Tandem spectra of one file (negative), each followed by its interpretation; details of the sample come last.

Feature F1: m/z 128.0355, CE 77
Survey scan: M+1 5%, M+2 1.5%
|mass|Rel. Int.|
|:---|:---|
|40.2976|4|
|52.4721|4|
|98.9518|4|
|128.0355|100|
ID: Best ion formula, uncertain: C5H6NO3-. A better scan would help confirm this. It comes off at 8.5 min.

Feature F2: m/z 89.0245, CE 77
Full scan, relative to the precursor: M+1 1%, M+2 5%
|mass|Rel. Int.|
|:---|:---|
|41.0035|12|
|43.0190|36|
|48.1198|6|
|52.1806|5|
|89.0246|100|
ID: Fragments: 43.0190 C2H3O-, 41.0035 C2HO-. The ion is C3H5O3-. (p = 1.00). It comes off at 8.5 min.

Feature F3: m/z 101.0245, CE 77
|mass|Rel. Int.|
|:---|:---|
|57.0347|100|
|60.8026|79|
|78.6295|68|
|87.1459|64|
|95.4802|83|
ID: The ion is C4H5O3-. A better scan would help confirm this. Much of the strong signal is not assigned to this ion. It comes off at 8.5 min.

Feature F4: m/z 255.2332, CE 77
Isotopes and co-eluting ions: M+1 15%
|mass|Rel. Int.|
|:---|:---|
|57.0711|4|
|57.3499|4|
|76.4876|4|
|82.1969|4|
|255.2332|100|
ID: The ion is C16H31O2-. A better scan would help confirm this. It comes off at 8.5 min.

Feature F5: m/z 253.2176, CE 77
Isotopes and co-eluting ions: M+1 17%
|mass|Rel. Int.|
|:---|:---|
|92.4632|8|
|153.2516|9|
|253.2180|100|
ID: The ion is C16H29O2-. A better scan would help confirm this. It comes off at 8.5 min.

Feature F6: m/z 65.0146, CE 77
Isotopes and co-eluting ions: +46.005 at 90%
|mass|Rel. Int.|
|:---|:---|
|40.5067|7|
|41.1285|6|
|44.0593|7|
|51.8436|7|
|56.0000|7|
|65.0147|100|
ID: Best ion formula, uncertain: C3HN2-. A better scan would help confirm this. It comes off at 8.5 min.

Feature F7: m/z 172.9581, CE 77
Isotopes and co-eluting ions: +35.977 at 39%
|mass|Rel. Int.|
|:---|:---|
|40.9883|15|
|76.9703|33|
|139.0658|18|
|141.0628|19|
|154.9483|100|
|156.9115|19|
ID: Reads as inorganic or metal-containing ion. (p = 0.65). It comes off at 8.5 min.

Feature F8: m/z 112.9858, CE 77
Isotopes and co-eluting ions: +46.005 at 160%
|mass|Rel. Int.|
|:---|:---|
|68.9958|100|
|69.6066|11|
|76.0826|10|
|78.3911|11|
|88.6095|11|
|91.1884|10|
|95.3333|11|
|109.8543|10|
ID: [M-H]- of C2HF3O2; best candidate, uncertain: Trifluoroacetic acid, O=C(O)C(F)(F)F. Class: Carboxylic acids and derivatives. (p = 0.54). It comes off at 8.5 min.
Chance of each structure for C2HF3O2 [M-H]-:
Trifluoroacetic acid, O=C(O)C(F)(F)F (0.54)
2,2-difluoro-2-hydroxyacetyl fluoride, O=C(F)C(O)(F)F (0.10)
3,3,4-trifluorodioxetane, FC1OOC1(F)F (0.05)
something else (0.31)

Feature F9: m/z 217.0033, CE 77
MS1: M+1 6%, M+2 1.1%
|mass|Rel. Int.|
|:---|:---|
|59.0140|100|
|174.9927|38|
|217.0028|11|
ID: Candidate ion formulas, none certain: C4H11O6P2- (score 0.43, explains 76%); C5H5N4O4S- (score 0.12, explains 76%). Mass differences fit C2H2O to 174.9927. It comes off at 8.5 min.

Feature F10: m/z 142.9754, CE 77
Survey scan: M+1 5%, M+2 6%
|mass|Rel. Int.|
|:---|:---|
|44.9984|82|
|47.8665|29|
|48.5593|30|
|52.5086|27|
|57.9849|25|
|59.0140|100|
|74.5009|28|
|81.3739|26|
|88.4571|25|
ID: Probably not a sample metabolite as such: salt cluster ion, C3H4O4K-. A better scan would help confirm this. (p = 0.95). It comes off at 8.5 min.

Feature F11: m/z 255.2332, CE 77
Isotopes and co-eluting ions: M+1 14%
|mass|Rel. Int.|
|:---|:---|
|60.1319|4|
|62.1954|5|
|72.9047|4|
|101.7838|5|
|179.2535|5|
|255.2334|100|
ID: The ion is C16H31O2-. A better scan would help confirm this. It comes off at 8.5 min.

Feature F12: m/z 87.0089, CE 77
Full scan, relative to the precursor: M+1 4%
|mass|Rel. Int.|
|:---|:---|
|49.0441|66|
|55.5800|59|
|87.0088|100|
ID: Best ion formula, uncertain: C3H3O3-. A better scan would help confirm this. Much of the strong signal is not assigned to this ion. It comes off at 8.5 min.

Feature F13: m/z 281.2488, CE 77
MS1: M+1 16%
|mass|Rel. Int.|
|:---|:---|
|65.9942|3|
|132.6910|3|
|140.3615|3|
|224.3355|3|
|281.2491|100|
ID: Best ion formula, uncertain: C18H33O2-. A better scan would help confirm this. It comes off at 8.5 min.

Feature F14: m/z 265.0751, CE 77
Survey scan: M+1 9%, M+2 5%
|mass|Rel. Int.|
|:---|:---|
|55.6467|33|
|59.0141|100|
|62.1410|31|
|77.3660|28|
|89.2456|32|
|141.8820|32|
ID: Best ion formula, uncertain: C10H17O6S-. A better scan would help confirm this. Much of the strong signal is not assigned to this ion. It comes off at 8.5 min.

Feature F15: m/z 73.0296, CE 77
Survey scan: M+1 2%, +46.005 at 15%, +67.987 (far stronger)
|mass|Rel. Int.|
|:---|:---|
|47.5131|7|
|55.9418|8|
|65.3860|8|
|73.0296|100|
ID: Best ion formula, uncertain: C3H5O2-. A better scan would help confirm this. It comes off at 8.5 min.

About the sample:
Acquired on: Thermo Orbitrap Exploris 240
This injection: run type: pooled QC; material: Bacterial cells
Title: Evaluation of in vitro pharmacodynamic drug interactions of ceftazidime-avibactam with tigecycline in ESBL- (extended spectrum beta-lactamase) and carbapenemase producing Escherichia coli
